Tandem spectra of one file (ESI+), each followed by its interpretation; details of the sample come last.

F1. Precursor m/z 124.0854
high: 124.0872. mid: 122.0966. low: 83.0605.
C6H10N3+; most likely C6H9N3 as [M+H]+. No structure assigned. tR 18.1 min.

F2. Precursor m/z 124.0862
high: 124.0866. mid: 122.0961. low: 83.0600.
Best ion formula, uncertain: C6H10N3+. tR 18.8 min.

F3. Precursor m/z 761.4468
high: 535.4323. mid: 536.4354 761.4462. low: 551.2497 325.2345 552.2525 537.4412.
A weak lead: SQDG 28:0, C37H70O12S, [M+Na]+. A better scan would help confirm this. tR 19.7 min.
Annotated peaks: 325.2345 C17H34NaO4+ | 761.4462 C37H70NaO12S+ (precursor)

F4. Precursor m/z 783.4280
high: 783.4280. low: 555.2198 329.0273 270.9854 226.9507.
Best ion formula, uncertain: C42H64NaO12+. A better scan would help confirm this. tR 19.8 min.
Annotated peaks: 329.0273 C14H10NaO8+ | 555.2198 C28H36NaO10+ | 783.4280 C42H64NaO12+ (precursor)

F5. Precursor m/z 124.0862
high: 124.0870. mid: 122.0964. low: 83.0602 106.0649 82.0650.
C6H10N3+; most likely C6H9N3 as [M+H]+. No structure assigned. tR 20.0 min.

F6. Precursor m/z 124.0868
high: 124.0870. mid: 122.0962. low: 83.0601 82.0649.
C6H10N3+; most likely C6H9N3 as [M+H]+. No structure assigned. tR 19.8 min.

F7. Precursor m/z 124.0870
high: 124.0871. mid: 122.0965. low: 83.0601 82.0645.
C6H10N3+; most likely C6H9N3 as [M+H]+. No structure assigned. tR 18.6 min.

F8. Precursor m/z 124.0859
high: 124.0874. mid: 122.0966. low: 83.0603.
C6H10N3+; most likely C6H9N3 as [M+H]+. No structure assigned. tR 18.2 min.

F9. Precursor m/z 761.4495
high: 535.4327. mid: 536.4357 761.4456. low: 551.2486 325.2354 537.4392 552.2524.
A weak lead: SQDG 28:0, C37H70O12S, [M+Na]+. A better scan would help confirm this. tR 19.9 min.
Annotated peaks: 325.2354 C17H34NaO4+ | 551.2486 C23H44NaO11S+ | 761.4456 C37H70NaO12S+ (precursor)

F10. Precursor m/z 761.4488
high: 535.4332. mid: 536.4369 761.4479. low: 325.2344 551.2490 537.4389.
A weak lead: SQDG 28:0, C37H70O12S, [M+Na]+. A better scan would help confirm this. tR 19.8 min.
Annotated peaks: 325.2344 C17H34NaO4+ | 551.2490 C23H44NaO11S+ | 761.4479 C37H70NaO12S+ (precursor)

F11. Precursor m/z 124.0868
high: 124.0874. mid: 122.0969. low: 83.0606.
Best ion formula, uncertain: C6H10N3+. tR 18.9 min.

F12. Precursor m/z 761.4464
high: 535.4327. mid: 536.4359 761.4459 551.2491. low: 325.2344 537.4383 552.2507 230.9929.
A weak lead: SQDG 28:0, C37H70O12S, [M+Na]+. A better scan would help confirm this. tR 19.8 min.
Annotated peaks: 325.2344 C17H34NaO4+ | 551.2491 C23H44NaO11S+ | 761.4459 C37H70NaO12S+ (precursor)

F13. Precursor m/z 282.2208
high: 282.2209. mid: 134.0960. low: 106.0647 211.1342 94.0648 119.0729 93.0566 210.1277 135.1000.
Tentatively N-phenyl-4-(2,4,4-trimethylpentan-2-yl)aniline, CC(C)(C)CC(C)(C)c1ccc(Nc2ccccc2)cc1 (C20H27N, [M+H]+). Class: Benzene and substituted derivatives. tR 19.0 min.
Annotated peaks: 93.0566 C6H7N+• | 94.0648 C6H8N+ loss of C14H20 | 106.0647 C7H8N+ loss of C13H20 | 119.0729 C8H9N+• | 134.0960 C9H12N+ loss of C11H16 | 210.1277 C15H16N+ loss of C5H12 | 282.2209 C20H28N+ (precursor)
Structure candidates for C20H27N [M+H]+, most likely first: N-phenyl-4-(2,4,4-trimethylpentan-2-yl)aniline, CC(C)(C)CC(C)(C)c1ccc(Nc2ccccc2)cc1 56% | DBDPA, CC(C)(C)c1ccc(Nc2ccc(C(C)(C)C)cc2)cc1 10% | 4-(2-methylheptan-2-yl)-N-phenylaniline, CCCCCC(C)(C)c1ccc(Nc2ccccc2)cc1 6% | other 28%

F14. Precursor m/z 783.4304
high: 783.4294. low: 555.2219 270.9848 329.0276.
Best ion formula, uncertain: C42H64NaO12+. A better scan would help confirm this. tR 19.8 min.
Annotated peaks: 555.2219 C28H36NaO10+ | 783.4294 C42H64NaO12+ (precursor)

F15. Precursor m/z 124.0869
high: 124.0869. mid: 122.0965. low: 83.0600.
Best ion formula, uncertain: C6H10N3+. tR 19.6 min.

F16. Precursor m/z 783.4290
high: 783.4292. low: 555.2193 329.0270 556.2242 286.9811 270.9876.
Best ion formula, uncertain: C42H64NaO12+. A better scan would help confirm this. tR 19.8 min.
Annotated peaks: 329.0270 C14H10NaO8+ | 555.2193 C28H36NaO10+ | 783.4292 C42H64NaO12+ (precursor)

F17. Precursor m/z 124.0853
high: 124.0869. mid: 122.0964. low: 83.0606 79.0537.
C6H10N3+; most likely C6H9N3 as [M+H]+. No structure assigned. tR 19.8 min.

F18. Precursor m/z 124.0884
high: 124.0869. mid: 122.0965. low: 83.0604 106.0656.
C6H10N3+; most likely C6H9N3 as [M+H]+. No structure assigned. tR 19.9 min.

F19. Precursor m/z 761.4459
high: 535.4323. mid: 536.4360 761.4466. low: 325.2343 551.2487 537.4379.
A weak lead: SQDG 28:0, C37H70O12S, [M+Na]+. A better scan would help confirm this. tR 19.8 min.
Annotated peaks: 325.2343 C17H34NaO4+ | 551.2487 C23H44NaO11S+ | 761.4466 C37H70NaO12S+ (precursor)

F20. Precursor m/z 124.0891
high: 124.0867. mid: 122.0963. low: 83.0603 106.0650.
C6H10N3+; most likely C6H9N3 as [M+H]+. No structure assigned. tR 19.5 min.

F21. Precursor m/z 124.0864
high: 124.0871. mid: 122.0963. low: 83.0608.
C6H10N3+; most likely C6H9N3 as [M+H]+. No structure assigned. tR 19.7 min.

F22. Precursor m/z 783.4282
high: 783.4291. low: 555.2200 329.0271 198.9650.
Best ion formula, uncertain: C42H64NaO12+. A better scan would help confirm this. tR 19.8 min.
Annotated peaks: 329.0271 C14H10NaO8+ | 555.2200 C28H36NaO10+ | 783.4291 C42H64NaO12+ (precursor)

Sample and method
Sample origin: Pseudo-nitzschia multistriata
Mass spectrometer: Bruker Daltonics maXis series
This injection: material: cell pellet endo-metabolites; medium: artificial sea water
Data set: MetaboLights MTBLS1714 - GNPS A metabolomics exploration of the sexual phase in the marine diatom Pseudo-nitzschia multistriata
Tags: GNPS Metabolomics MetaboLights
